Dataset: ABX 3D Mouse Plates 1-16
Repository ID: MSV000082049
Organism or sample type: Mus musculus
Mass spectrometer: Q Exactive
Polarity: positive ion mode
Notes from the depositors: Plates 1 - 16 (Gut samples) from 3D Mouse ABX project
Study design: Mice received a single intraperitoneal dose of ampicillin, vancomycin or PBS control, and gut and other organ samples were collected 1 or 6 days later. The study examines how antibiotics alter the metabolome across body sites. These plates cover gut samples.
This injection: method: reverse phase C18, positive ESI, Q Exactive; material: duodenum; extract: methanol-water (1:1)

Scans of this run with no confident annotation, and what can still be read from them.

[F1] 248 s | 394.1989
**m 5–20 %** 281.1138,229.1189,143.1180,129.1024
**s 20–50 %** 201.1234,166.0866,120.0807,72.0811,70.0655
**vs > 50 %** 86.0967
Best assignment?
Likely formula C19H27N3O6 ([M+H]+, ion C19H28N3O6+).
Structure candidates for C19H27N3O6 [M+H]+, most likely first: Ile-Asp-Phe, CCC(C)C(N)C(=O)NC(CC(=O)O)C(=O)NC(Cc1ccccc1)C(=O)O 0.30; Leu-Asp-Phe, CC(C)CC(N)C(=O)NC(CC(=O)O)C(=O)NC(Cc1ccccc1)C(=O)O 0.12; other 0.58
Peak assignments: 70.0655 C4H8N+; 72.0811 C4H10N+; 86.0967 C5H12N+; 120.0807 C8H10N+; 129.1024 C6H13N2O+; 143.1180 C7H15N2O+; 166.0866 C9H12NO2+; 201.1234 C9H17N2O3+ loss of C10H11NO3; 229.1189 C10H17N2O4+ loss of C9H11NO2; 281.1138 C13H17N2O5+ loss of C6H11NO

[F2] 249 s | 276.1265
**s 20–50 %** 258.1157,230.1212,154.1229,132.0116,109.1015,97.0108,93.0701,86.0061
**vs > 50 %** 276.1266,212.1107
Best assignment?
[M+H]+ of C12H21NO4S; best candidate, uncertain: 2-(7-carboxyheptyl)-1,3-thiazolidine-4-carboxylic acid, O=C(O)CCCCCCCC1NC(C(=O)O)CS1. Class: Carboxylic acids and derivatives.
Structure candidates for C12H21NO4S [M+H]+, most likely first: 2-(7-carboxyheptyl)-1,3-thiazolidine-4-carboxylic acid, O=C(O)CCCCCCCC1NC(C(=O)O)CS1 0.68; other 0.32
Peak assignments: 86.0061 C3H4NS+ loss of C9H18O4; 93.0701 C7H9+ loss of C5H13NO4S; 97.0108 C5H5S+ loss of C7H17NO4; 109.1015 C8H13+ loss of C4H9NO4S; 132.0116 C4H6NO2S+ loss of C8H16O2; 154.1229 C9H16NO+ loss of C3H6O3S; 212.1107 C11H18NOS+ loss of CH2O2 + H2O; 230.1212 C11H20NO2S+ loss of CH2O2; 258.1157 C12H20NO3S+ loss of H2O; 276.1266 C12H22NO4S+ precursor

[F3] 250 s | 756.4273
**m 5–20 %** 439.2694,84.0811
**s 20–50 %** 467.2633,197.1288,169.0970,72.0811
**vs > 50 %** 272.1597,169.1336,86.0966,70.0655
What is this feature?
By mass alone: 169.1336 C9H17N2O+, 86.0966 C5H12N+, 84.0811 C5H10N+, 72.0811 C4H10N+, 70.0655 C4H8N+.

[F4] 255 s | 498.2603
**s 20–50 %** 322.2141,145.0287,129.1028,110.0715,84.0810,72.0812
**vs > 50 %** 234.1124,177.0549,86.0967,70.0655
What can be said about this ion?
[M+H]+ of C27H35N3O6; a weak lead is COc1cc(C=CC(=O)NCCCCN(CCCN)C(=O)C=Cc2ccc(O)c(OC)c2)ccc1O or something close to it.
Structure candidates for C27H35N3O6 [M+H]+, most likely first: Di-feruloyl-spermidine, COc1cc(C=CC(=O)NCCCCNCCCNC(=O)C=Cc2ccc(O)c(OC)c2)ccc1O 0.12; COc1cc(C=CC(=O)NCCCN(CCCCN)C(=O)C=Cc2ccc(O)c(OC)c2)ccc1O 0.05; COc1cc(C=CC(=O)NCCCCN(CCCN)C(=O)C=Cc2ccc(O)c(OC)c2)ccc1O 0.04; other 0.79
Peak assignments: 70.0655 C4H8N+; 72.0812 C4H10N+; 84.0810 C5H10N+; 86.0967 C5H12N+; 110.0715 C5H8N3+; 129.1028 C6H13N2O+; 145.0287 C9H5O2+; 177.0549 C10H9O3+; 234.1124 C13H16NO3+; 322.2141 C17H28N3O3+ loss of C10H8O3

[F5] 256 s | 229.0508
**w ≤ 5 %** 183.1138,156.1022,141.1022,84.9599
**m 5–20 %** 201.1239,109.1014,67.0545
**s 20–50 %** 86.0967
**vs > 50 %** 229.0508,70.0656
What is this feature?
By mass alone: 70.0656 C4H8N+.

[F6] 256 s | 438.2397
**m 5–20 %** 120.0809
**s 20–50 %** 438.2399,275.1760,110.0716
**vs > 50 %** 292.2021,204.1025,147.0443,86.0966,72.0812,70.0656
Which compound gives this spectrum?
[M+H]+ of C25H31N3O4; best candidate, uncertain: Dicoumaroyl Spermidine, O=C(C=Cc1ccc(O)cc1)NCCCCNCCCNC(=O)C=Cc1ccc(O)cc1.
Structure candidates for C25H31N3O4 [M+H]+, most likely first: Dicoumaroyl Spermidine, O=C(C=Cc1ccc(O)cc1)NCCCCNCCCNC(=O)C=Cc1ccc(O)cc1 0.66; O=C1CC(c2ccc(O)cc2)NCCCN(C(=O)C=Cc2ccc(O)cc2)CCCCN1 0.05; NCCCNCCCCN(C(=O)C=Cc1ccc(O)cc1)C(=O)C=Cc1ccc(O)cc1 0.03; other 0.26
Peak assignments: 70.0656 C4H8N+; 72.0812 C4H10N+; 86.0966 C5H12N+; 110.0716 C5H8N3+; 120.0809 C8H10N+; 147.0443 C9H7O2+; 204.1025 C12H14NO2+; 275.1760 C16H23N2O2+ loss of C9H9NO2; 292.2021 C16H26N3O2+ loss of C9H6O2; 438.2399 C25H32N3O4+ precursor

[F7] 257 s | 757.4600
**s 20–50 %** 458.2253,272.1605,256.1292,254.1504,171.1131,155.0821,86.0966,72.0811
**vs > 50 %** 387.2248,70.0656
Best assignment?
By mass alone: 171.1131 C8H15N2O2+, 155.0821 C7H11N2O2+, 86.0966 C5H12N+, 72.0811 C4H10N+, 70.0656 C4H8N+. Formula candidates: C37H65N4O12+ (score 0.38, explains 94%).

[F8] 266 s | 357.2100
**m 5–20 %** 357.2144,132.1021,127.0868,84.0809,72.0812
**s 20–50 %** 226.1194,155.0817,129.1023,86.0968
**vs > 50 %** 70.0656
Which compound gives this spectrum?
By mass alone: 155.0817 C7H11N2O2+, 132.1021 C6H14NO2+, 129.1023 C6H13N2O+, 127.0868 C6H11N2O+, 86.0968 C5H12N+, 84.0809 C5H10N+, 72.0812 C4H10N+, 70.0656 C4H8N+.

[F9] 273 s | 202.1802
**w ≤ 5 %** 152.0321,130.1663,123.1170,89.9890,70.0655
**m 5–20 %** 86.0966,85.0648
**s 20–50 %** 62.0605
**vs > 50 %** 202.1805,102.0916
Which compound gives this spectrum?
[M+H]+ of C11H23NO2, probably 4-Hydroxy-1-(2-hydroxyethyl)-2,2,6,6-tetramethylpiperidine, CC1(C)CC(O)CC(C)(C)N1CCO. Class: Piperidines.
Structure candidates for C11H23NO2 [M+H]+, most likely first: 4-Hydroxy-1-(2-hydroxyethyl)-2,2,6,6-tetramethylpiperidine, CC1(C)CC(O)CC(C)(C)N1CCO 0.77; 1-(2-hydroxyethyl)-2,2,5,6-tetramethylpiperidin-4-ol, CC1C(O)CC(C)(C)N(CCO)C1C 0.04; 1-(2-hydroxyethyl)-2,2,5,5-tetramethylpiperidin-4-ol, CC1(C)CN(CCO)C(C)(C)CC1O 0.04; other 0.15
Peak assignments: 62.0605 C2H8NO+ loss of C9H16O; 70.0655 C4H8N+ loss of C7H16O2; 85.0648 C5H9O+ loss of C6H15NO; 86.0966 C5H12N+ loss of C6H12O2; 102.0916 C5H12NO+ loss of C6H12O; 202.1805 C11H24NO2+ precursor

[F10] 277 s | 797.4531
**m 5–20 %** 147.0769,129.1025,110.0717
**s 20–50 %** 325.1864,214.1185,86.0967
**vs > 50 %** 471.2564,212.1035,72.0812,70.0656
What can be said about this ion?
Likely formula C35H60N10O11 ([M+H]+, ion C35H61N10O11+). Class: Polypeptides.
Peak assignments: 70.0656 C4H8N+; 72.0812 C4H10N+; 86.0967 C5H12N+; 110.0717 C5H8N3+; 129.1025 C6H13N2O+; 147.0769 C5H11N2O3+; 212.1035 C9H14N3O3+; 214.1185 C9H16N3O3+; 325.1864 C14H29O8+

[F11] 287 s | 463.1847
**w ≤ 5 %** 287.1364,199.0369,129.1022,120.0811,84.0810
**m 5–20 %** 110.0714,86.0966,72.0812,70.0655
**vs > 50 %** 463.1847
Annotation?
[M+Na]+ of C24H28N2O6; best candidate, uncertain: Diferuloyl putrescine, COc1cc(C=CC(=O)NCCCCNC(=O)C=Cc2ccc(O)c(OC)c2)ccc1O. Class: Cinnamic acids and derivatives.
Structure candidates for C24H28N2O6 [M+Na]+, most likely first: Diferuloyl putrescine, COc1cc(C=CC(=O)NCCCCNC(=O)C=Cc2ccc(O)c(OC)c2)ccc1O 0.66; COc1ccc(C=CC(=O)NCCCCNC(=O)C=Cc2ccc(OC)c(O)c2)cc1O 0.05; other 0.29
Peak assignments: 70.0655 C4H8N+; 72.0812 C4H10N+; 84.0810 C5H10N+; 86.0966 C5H12N+; 120.0811 C8H10N+; 129.1022 C6H13N2O+; 199.0369 C10H8NaO3+; 287.1364 C14H20N2NaO3+ loss of C10H8O3; 463.1847 C24H28N2NaO6+ precursor

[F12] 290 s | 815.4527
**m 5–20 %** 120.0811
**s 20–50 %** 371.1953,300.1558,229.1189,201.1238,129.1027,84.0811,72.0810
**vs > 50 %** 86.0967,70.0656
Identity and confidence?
By mass alone: 129.1027 C6H13N2O+, 120.0811 C8H10N+, 86.0967 C5H12N+, 84.0811 C5H10N+, 72.0810 C4H10N+, 70.0656 C4H8N+.

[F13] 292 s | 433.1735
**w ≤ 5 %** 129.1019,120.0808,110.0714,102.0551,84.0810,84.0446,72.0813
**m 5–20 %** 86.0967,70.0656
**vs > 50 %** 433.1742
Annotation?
Tentative composition C23H26N2NaO5+.
Peak assignments: 70.0656 C4H8N+; 72.0813 C4H10N+; 84.0446 C4H6NO+; 84.0810 C5H10N+; 86.0967 C5H12N+; 102.0551 C4H8NO2+; 120.0808 C8H10N+; 129.1019 C6H13N2O+; 433.1742 C23H26N2NaO5+ precursor

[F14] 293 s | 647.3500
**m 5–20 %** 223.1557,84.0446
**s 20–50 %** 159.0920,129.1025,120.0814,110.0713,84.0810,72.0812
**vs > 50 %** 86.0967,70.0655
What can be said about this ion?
By mass alone: 159.0920 C10H11N2+, 129.1025 C6H13N2O+, 120.0814 C8H10N+, 110.0713 C5H8N3+, 86.0967 C5H12N+, 84.0810 C5H10N+, 84.0446 C4H6NO+, 72.0812 C4H10N+, 70.0655 C4H8N+.

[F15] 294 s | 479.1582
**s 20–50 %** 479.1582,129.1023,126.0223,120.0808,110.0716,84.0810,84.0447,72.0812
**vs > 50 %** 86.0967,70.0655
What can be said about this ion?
By mass alone: 129.1023 C6H13N2O+, 120.0808 C8H10N+, 110.0716 C5H8N3+, 86.0967 C5H12N+, 84.0810 C5H10N+, 84.0447 C4H6NO+, 72.0812 C4H10N+, 70.0655 C4H8N+.
